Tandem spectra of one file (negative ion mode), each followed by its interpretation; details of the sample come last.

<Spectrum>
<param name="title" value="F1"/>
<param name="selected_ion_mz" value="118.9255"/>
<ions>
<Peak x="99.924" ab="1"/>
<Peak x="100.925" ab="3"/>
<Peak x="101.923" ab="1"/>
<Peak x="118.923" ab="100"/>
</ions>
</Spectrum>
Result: Likely inorganic or metal-containing ion. Eluted at 3.6 min. Energy setting: 21.5.

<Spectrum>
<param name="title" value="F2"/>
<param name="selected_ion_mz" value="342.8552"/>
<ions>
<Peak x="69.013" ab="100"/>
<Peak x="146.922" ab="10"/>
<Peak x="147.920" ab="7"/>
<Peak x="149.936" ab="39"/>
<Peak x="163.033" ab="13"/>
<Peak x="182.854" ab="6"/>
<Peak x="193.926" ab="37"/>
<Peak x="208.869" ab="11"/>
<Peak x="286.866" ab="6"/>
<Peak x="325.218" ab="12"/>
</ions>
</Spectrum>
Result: Likely inorganic or metal-containing ion. Eluted at 3.6 min. Energy setting: 21.5.

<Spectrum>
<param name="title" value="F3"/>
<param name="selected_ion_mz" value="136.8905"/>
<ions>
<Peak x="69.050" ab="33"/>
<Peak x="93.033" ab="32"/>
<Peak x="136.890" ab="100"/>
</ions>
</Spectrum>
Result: Likely inorganic or metal-containing ion. This scan alone may not settle the call. The spectrum may be mixed. Eluted at 3.6 min. Energy setting: 21.5.

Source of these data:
Species: Solanum lycopersicum
Mass spectrometer: Thermo Q Exactive Plus Orbitrap
This injection: strain: Moneymaker; material: roots; method: C30 reversed phase, negative mode; treatment: control (no waterlogging); extract: isopropanol/chloroform/methanol lipid extraction; chromatography: Reversed phase; Thermo Accucore C30 (150 x 2.1mm,2.6um)
Project: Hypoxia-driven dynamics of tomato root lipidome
